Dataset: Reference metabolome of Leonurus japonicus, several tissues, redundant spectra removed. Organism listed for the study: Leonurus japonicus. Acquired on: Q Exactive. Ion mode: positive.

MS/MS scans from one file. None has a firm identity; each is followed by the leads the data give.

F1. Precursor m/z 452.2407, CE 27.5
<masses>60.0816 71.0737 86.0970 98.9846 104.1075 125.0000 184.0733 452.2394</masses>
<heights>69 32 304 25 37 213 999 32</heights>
<ion>"C3H10N+" "" "C5H12N+" "" "" "C2H6O4P+" "C5H15NO4P+" "C20H39NO8P+ precursor"</ion>
A weak lead: LPC 12:2;O, C20H38NO8P, [M+H]+. Estimated probability 0.78.

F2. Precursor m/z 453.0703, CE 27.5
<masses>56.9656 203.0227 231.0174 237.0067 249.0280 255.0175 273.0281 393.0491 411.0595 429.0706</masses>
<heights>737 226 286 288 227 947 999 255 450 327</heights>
Reads as calcium adduct ion (CaC18H21O11+). Estimated probability 0.82.

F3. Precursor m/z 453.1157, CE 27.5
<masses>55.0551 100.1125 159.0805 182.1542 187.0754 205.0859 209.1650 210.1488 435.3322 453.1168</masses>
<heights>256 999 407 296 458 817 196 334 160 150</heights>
Low-mass fragments fit 100.1125 C6H14N+.
